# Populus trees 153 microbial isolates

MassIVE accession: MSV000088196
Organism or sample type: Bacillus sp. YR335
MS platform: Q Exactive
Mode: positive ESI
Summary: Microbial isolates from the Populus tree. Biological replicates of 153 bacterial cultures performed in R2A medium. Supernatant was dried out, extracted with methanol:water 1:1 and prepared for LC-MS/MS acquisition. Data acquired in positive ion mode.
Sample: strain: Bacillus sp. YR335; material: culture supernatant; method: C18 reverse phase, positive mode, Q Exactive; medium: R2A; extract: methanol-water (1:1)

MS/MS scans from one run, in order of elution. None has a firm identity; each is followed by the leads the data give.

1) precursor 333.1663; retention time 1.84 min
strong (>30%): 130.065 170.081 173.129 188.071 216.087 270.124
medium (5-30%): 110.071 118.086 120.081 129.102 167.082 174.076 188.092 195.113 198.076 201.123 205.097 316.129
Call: Likely formula C14H24N2O7 ([M+H]+, ion C14H25N2O7+). A better scan would help confirm this. Estimated probability 0.84.
Peak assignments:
  216.087 = C9H14NO5+
  205.097 = C11H13N2O2+
  201.123 = C9H17N2O3+
  198.076 = C9H12NO4+
  195.113 = C10H15N2O2+
  188.092 = C8H14NO4+
  188.071 = C11H10NO2+
  174.076 = C7H12NO4+
  173.129 = C8H17N2O2+
  170.081 = C8H12NO3+
  167.082 = C8H11N2O2+
  130.065 = C9H8N+
  118.086 = C5H12NO2+

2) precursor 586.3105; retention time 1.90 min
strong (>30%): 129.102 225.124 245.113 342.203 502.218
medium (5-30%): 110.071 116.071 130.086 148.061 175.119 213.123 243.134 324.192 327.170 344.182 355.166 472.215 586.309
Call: Fragments with one fitting formula: 148.061 C5H10NO4+, 130.086 C6H12NO2+, 116.071 C5H10NO2+, 110.071 C5H8N3+. No confident formula. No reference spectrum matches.

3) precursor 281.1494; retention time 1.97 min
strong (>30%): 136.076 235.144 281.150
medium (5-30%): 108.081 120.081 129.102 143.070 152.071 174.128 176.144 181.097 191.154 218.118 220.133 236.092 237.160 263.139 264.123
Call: [M+H]+ of C14H20N2O4; a weak lead is Tyrosyl-Valine, CC(C)C(NC(=O)C(N)Cc1ccc(O)cc1)C(=O)O or something close to it. Estimated probability 0.60.
Structure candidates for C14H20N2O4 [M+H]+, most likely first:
  27% Tyrosyl-Valine, CC(C)C(NC(=O)C(N)Cc1ccc(O)cc1)C(=O)O
  5% 2-(5-aminopentanoylamino)-3-(4-hydroxyphenyl)propanoic acid, NCCCCC(=O)NC(Cc1ccc(O)cc1)C(=O)O
  68% something else
Peak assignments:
  281.150 = precursor
  264.123 = C14H18NO4+ (loss of NH3)
  263.139 = C14H19N2O3+ (loss of H2O)
  237.160 = C13H21N2O2+ (loss of CO2)
  236.092 = C12H14NO4+ (loss of C2H7N)
  235.144 = C13H19N2O2+ (loss of CH2O2)
  220.133 = C13H18NO2+ (loss of CH3NO2)
  218.118 = C13H16NO2+ (loss of CH5NO2)
  191.154 = C12H19N2+ (loss of C2H2O4)
  181.097 = C9H13N2O2+
  176.144 = C12H18N+
  174.128 = C12H16N+
  152.071 = C8H10NO2+
  143.070 = C7H11O3+
  136.076 = C8H10NO+
  108.081 = C7H10N+

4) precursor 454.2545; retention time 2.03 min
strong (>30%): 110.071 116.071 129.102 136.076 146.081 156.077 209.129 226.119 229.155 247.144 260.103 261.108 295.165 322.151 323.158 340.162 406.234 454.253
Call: Fragments with one fitting formula: 156.077 C6H10N3O2+, 146.081 C6H12NO3+, 136.076 C8H10NO+, 116.071 C5H10NO2+, 110.071 C5H8N3+. No confident formula. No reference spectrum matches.

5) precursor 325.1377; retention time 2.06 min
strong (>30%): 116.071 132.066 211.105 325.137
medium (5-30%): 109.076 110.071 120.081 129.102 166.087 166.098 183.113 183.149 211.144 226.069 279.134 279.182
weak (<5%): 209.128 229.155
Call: Fragments with one fitting formula: 166.098 C8H12N3O+, 166.087 C9H12NO2+, 132.066 C5H10NO3+, 116.071 C5H10NO2+, 110.071 C5H8N3+, 109.076 C6H9N2+. Ranked ion formulas (unconfirmed): C13H22N2NaO6+ 0.08. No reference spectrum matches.

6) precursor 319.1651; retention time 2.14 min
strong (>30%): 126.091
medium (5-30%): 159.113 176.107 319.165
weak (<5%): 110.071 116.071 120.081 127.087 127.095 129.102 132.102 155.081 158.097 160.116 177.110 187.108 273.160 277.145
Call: Ion formula probably C17H23N2O4+. A better scan would help confirm this. Estimated probability 0.71.
Peak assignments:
  319.165 = precursor
  176.107 = C11H14NO+
  159.113 = C7H15N2O2+
  126.091 = C7H12NO+

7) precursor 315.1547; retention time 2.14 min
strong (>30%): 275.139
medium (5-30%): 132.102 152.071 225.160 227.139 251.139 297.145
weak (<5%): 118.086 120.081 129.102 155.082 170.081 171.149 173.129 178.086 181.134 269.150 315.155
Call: Ion formula probably C14H23N2O6+. A better scan would help confirm this.

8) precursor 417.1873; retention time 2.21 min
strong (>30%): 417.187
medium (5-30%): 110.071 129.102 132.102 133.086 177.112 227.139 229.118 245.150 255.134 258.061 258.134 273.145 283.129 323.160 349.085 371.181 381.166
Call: Ion formula probably C18H29N2O9+. Another ion of the same compound would help confirm this. Estimated probability 0.53.
Peak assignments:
  417.187 = precursor
  381.166 = C18H25N2O7+ (loss of 2 H2O)
  371.181 = C17H27N2O7+ (loss of CH2O2)
  323.160 = C16H23N2O5+ (loss of C2H6O4)
  283.129 = C13H19N2O5+
  273.145 = C12H21N2O5+
  258.134 = C12H20NO5+
  258.061 = C10H12NO7+
  255.134 = C12H19N2O4+
  245.150 = C11H21N2O4+
  229.118 = C10H17N2O4+
  227.139 = C11H19N2O3+
  177.112 = C8H17O4+
  133.086 = C6H13O3+
  132.102 = C6H14NO2+

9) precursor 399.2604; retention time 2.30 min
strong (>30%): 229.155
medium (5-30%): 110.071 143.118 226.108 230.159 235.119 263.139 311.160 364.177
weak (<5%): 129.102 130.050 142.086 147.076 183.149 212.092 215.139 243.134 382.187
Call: [M+H]+ of C19H34N4O5; a weak lead is CCC(C)C(NC(=O)C1CCCN1C(=O)C(NC(=O)C(C)N)C(C)C)C(=O)O or something close to it. Estimated probability 0.51.
Structure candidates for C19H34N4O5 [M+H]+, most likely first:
  30% CCC(C)C(NC(=O)C1CCCN1C(=O)C(NC(=O)C(C)N)C(C)C)C(=O)O
  3% CCC(C)C(NC(=O)C1CCCN1C(=O)C(C)NC(=O)C(N)C(C)C)C(=O)O (in silico)
  67% something else
Peak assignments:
  311.160 = C15H23N2O5+ (loss of C4H12N2)
  229.155 = C11H21N2O3+
  226.108 = C11H16NO4+
  143.118 = C7H15N2O+
  110.071 = C5H8N3+

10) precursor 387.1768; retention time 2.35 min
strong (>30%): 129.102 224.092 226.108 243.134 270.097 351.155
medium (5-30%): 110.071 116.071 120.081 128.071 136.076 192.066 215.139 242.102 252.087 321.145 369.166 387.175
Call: Ion formula probably C17H27N2O8+. Estimated probability 0.57.
Peak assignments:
  387.175 = precursor
  369.166 = C17H25N2O7+ (loss of H2O)
  351.155 = C17H23N2O6+ (loss of 2 H2O)
  321.145 = C16H21N2O5+ (loss of CH6O3)
  270.097 = C12H16NO6+
  252.087 = C12H14NO5+
  243.134 = C11H19N2O4+
  242.102 = C11H16NO5+
  226.108 = C11H16NO4+
  224.092 = C11H14NO4+
  215.139 = C10H19N2O3+
  192.066 = C10H10NO3+
  136.076 = C8H10NO+
  128.071 = C6H10NO2+
  116.071 = C5H10NO2+

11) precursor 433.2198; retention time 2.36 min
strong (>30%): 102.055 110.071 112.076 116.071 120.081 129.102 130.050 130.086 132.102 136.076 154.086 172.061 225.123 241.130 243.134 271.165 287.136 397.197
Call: Ion formula probably C20H29N6O5+. Another ion of the same compound would help confirm this. Estimated probability 0.61.
Peak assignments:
  397.197 = C20H25N6O3+ (loss of 2 H2O)
  287.136 = C11H19N4O5+
  271.165 = C13H23N2O4+
  243.134 = C11H19N2O4+
  241.130 = C10H17N4O3+
  225.123 = C11H17N2O3+
  172.061 = C7H10NO4+
  154.086 = C8H12NO2+
  136.076 = C8H10NO+
  132.102 = C6H14NO2+
  130.086 = C6H12NO2+
  130.050 = C5H8NO3+
  116.071 = C5H10NO2+
  112.076 = C6H10NO+
  110.071 = C5H8N3+
  102.055 = C4H8NO2+

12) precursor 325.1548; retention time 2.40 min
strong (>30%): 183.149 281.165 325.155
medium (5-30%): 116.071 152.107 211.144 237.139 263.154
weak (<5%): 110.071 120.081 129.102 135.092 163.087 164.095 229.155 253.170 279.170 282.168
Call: Likely formula C19H20N2O3 ([M+H]+, ion C19H21N2O3+). Estimated probability 0.82.
Peak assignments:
  325.155 = precursor
  281.165 = C18H21N2O+ (loss of CO2)
  263.154 = C18H19N2+ (loss of CH2O3)
  253.170 = C17H21N2+ (loss of C2O3)
  237.139 = C16H17N2+ (loss of C3H4O3)
  163.087 = C9H11N2O+
  152.107 = C9H14NO+
  135.092 = C8H11N2+
  116.071 = C5H10NO2+

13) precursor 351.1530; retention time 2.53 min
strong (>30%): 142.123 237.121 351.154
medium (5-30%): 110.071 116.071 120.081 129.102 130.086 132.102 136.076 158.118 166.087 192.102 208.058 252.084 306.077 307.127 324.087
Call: Likely formula C15H24N2O6 ([M+Na]+, ion C15H24N2NaO6+). A better scan would help confirm this. Estimated probability 0.89.
Peak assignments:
  351.154 = precursor
  307.127 = C13H20N2NaO5+ (loss of C2H4O)
  252.084 = C10H15NNaO5+ (loss of C5H9NO)
  237.121 = C10H18N2NaO3+
  208.058 = C8H11NNaO4+
  192.102 = C11H14NO2+
  166.087 = C9H12NO2+
  158.118 = C8H16NO2+
  142.123 = C8H16NO+
  136.076 = C8H10NO+
  132.102 = C6H14NO2+
  130.086 = C6H12NO2+
  116.071 = C5H10NO2+

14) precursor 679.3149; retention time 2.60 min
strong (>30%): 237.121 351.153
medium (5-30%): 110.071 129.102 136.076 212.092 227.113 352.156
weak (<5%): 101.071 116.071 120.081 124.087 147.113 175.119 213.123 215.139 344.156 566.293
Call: Fragments with one fitting formula: 136.076 C8H10NO+, 110.071 C5H8N3+. No confident formula. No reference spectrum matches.

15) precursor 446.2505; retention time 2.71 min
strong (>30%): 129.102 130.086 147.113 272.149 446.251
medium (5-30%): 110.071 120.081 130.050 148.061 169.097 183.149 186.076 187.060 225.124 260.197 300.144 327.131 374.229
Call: Fragments with one fitting formula: 169.097 C8H13N2O2+, 148.061 C5H10NO4+, 147.113 C6H15N2O2+, 130.086 C6H12NO2+, 130.050 C5H8NO3+, 110.071 C5H8N3+. Ranked ion formulas (unconfirmed): C20H36N3O8+ 0.14. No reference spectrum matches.

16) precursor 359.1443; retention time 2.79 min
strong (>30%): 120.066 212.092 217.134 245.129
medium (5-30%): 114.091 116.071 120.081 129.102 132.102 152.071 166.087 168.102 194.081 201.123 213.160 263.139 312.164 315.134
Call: Ion formula probably C15H23N2O8+. Estimated probability 0.51.
Peak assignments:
  263.139 = C14H19N2O3+ (loss of CH4O5)
  245.129 = C14H17N2O2+
  217.134 = C13H17N2O+
  213.160 = C11H21N2O2+
  212.092 = C10H14NO4+
  201.123 = C9H17N2O3+
  194.081 = C10H12NO3+
  168.102 = C9H14NO2+
  166.087 = C9H12NO2+
  152.071 = C8H10NO2+
  132.102 = C6H14NO2+
  116.071 = C5H10NO2+
  114.091 = C6H12NO+

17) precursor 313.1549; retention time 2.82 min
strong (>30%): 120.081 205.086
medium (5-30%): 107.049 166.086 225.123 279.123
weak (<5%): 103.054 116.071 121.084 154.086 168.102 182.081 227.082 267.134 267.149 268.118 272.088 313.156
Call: [M+H]+ of C18H20N2O3; probably Phe-Phe, NC(Cc1ccccc1)C(=O)NC(Cc1ccccc1)C(=O)O or a near isomer. Estimated probability 0.90.
Structure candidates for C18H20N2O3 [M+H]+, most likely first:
  90% Phe-Phe, NC(Cc1ccccc1)C(=O)NC(Cc1ccccc1)C(=O)O
  10% something else
Peak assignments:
  313.156 = precursor
  227.082 = C13H11N2O2+ (loss of C5H10O)
  225.123 = C11H17N2O3+ (loss of C7H4)
  205.086 = C12H13O3+
  166.086 = C9H12NO2+
  107.049 = C7H7O+

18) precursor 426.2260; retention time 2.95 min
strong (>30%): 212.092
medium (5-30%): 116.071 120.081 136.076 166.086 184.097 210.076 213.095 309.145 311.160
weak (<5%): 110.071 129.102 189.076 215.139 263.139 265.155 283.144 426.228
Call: Fragments with one fitting formula: 136.076 C8H10NO+, 116.071 C5H10NO2+. No confident formula. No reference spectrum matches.

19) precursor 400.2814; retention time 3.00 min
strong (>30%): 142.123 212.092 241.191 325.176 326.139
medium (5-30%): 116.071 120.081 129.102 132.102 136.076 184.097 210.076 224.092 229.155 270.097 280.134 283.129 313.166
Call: Fragments with one fitting formula: 142.123 C8H16NO+, 136.076 C8H10NO+, 132.102 C6H14NO2+, 116.071 C5H10NO2+. No confident formula. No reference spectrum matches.

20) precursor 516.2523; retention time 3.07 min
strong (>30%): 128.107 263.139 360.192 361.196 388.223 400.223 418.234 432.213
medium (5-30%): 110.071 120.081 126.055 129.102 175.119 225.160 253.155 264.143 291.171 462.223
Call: Fragments with one fitting formula: 128.107 C7H14NO+, 126.055 C6H8NO2+, 110.071 C5H8N3+. No confident formula. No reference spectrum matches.

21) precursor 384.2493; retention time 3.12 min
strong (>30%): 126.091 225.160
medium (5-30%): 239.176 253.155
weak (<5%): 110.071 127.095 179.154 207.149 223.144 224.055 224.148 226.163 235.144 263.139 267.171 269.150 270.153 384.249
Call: Ion formula probably C19H34N3O5+. Estimated probability 0.60.
Peak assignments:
  384.249 = precursor
  269.150 = C13H21N2O4+
  253.155 = C13H21N2O3+
  239.176 = C13H23N2O2+
  225.160 = C12H21N2O2+
  223.144 = C12H19N2O2+
  207.149 = C12H19N2O+
  126.091 = C7H12NO+

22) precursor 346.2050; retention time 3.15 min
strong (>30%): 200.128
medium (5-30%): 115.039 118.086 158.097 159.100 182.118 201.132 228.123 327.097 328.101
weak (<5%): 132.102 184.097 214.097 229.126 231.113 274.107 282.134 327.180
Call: Fragments with one fitting formula: 158.097 C11H12N+, 118.086 C5H12NO2+, 115.039 C5H7O3+. Ranked ion formulas (unconfirmed): C17H32NO4S+ 0.44. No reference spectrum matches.

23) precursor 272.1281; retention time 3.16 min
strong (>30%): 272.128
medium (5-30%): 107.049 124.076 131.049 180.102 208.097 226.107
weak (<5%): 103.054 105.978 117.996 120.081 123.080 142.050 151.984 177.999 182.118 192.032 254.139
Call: Ion formula probably C16H18NO3+. Estimated probability 0.85.
Peak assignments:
  272.128 = precursor
  208.097 = C11H14NO3+ (loss of C5H4)
  180.102 = C10H14NO2+ (loss of C6H4O)
  142.050 = C6H8NO3+
  131.049 = C9H7O+
  124.076 = C7H10NO+
  123.080 = C8H11O+
  107.049 = C7H7O+
  103.054 = C8H7+

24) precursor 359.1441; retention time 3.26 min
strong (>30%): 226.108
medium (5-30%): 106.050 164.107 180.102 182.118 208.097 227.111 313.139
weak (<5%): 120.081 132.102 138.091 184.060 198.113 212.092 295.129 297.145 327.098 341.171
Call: Fragments with one fitting formula: 164.107 C10H14NO+, 106.050 C3H8NO3+. Ranked ion formulas (unconfirmed): C15H23N2O8+ 0.45. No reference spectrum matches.

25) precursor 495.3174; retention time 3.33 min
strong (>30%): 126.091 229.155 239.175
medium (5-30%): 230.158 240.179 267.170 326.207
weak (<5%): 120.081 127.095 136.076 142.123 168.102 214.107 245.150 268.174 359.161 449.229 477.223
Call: Ion formula probably C25H43N4O6+. A better scan would help confirm this. Estimated probability 0.70.
Peak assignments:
  326.207 = C16H28N3O4+
  267.170 = C14H23N2O3+
  239.175 = C13H23N2O2+
  229.155 = C11H21N2O3+
  214.107 = C10H16NO4+
  142.123 = C8H16NO+
  126.091 = C7H12NO+
